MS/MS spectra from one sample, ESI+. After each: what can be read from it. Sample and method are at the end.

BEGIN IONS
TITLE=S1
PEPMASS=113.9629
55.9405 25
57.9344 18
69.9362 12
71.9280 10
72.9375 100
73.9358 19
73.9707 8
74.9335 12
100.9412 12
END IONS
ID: Reads as inorganic or metal-containing ion. RT = 64 s

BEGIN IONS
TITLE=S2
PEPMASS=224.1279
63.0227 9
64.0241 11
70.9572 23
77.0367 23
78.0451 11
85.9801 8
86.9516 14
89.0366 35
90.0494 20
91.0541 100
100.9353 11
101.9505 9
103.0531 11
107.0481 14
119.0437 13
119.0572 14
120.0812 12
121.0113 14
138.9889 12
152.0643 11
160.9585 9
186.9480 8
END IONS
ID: Ion formula probably C12H18NO3+. Much of the strong signal is not assigned to this ion. RT = 105 s

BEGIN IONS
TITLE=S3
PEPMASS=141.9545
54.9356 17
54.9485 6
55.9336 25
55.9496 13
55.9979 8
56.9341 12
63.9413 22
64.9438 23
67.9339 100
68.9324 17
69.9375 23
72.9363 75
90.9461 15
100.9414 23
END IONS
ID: Reads as inorganic or metal-containing ion. RT = 88 s

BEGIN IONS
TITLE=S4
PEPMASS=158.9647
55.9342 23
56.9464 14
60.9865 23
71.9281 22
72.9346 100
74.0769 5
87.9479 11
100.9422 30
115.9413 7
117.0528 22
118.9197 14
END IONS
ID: Reads as inorganic or metal-containing ion. RT = 95 s

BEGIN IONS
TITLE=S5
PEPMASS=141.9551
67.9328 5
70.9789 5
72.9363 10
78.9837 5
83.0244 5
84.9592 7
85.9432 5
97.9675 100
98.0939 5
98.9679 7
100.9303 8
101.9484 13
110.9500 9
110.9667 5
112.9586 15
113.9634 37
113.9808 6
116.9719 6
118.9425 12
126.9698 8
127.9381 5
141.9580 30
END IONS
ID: Reads as inorganic or metal-containing ion. RT = 49 s

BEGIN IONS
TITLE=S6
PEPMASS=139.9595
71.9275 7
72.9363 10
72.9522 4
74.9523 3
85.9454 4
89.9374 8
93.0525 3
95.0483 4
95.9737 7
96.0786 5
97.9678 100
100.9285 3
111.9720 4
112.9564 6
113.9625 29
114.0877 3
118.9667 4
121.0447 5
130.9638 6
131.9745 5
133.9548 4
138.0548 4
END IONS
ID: Reads as inorganic or metal-containing ion. RT = 81 s

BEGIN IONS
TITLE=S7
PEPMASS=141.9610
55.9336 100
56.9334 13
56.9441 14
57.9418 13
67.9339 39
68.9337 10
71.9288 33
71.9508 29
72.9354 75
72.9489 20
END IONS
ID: Reads as inorganic or metal-containing ion. RT = 53 s

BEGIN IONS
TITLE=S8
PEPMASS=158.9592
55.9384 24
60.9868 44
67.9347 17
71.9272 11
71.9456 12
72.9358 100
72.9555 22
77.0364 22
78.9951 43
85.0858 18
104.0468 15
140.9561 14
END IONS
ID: Reads as inorganic or metal-containing ion. RT = 99 s

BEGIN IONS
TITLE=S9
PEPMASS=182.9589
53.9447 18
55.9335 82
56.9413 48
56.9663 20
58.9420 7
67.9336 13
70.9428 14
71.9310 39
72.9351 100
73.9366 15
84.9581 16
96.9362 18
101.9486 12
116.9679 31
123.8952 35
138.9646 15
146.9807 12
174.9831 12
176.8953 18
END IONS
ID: Reads as inorganic or metal-containing ion. RT = 123 s

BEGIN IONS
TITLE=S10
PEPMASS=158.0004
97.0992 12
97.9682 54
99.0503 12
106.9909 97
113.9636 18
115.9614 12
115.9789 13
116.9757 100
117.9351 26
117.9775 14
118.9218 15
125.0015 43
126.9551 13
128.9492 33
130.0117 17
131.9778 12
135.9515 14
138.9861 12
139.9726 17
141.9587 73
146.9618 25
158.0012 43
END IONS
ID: Reads as inorganic or metal-containing ion. RT = 99 s

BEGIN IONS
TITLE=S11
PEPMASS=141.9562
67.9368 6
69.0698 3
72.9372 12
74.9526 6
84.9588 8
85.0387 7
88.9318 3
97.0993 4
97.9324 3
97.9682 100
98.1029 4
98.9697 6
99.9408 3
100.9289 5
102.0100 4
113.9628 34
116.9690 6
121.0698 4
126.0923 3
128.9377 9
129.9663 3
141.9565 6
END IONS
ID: Reads as inorganic or metal-containing ion. RT = 100 s

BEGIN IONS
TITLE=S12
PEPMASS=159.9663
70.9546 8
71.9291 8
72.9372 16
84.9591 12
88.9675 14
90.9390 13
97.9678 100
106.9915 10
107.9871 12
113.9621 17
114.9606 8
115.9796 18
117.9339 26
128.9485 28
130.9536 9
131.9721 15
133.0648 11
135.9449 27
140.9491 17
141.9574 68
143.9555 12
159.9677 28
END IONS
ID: Reads as inorganic or metal-containing ion. RT = 78 s

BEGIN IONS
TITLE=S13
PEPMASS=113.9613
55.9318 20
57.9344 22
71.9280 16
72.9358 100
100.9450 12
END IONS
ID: Reads as inorganic or metal-containing ion. RT = 97 s

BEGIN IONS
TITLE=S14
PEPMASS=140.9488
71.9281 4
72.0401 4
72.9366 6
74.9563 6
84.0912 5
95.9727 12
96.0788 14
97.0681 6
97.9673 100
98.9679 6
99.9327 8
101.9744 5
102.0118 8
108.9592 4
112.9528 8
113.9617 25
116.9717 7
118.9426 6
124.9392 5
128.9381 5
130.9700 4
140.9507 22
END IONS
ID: Reads as inorganic or metal-containing ion. RT = 96 s

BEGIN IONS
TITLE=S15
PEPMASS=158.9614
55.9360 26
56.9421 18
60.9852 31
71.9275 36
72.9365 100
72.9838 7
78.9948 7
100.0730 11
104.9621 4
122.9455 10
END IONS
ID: Reads as inorganic or metal-containing ion. RT = 72 s

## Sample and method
Instrument: impact
This injection: run type: blank; method: RP UPLC C18, Bruker impact II qTOF
Study: qTOF data for P. camemberti grown with E. coli or P. psychrophila
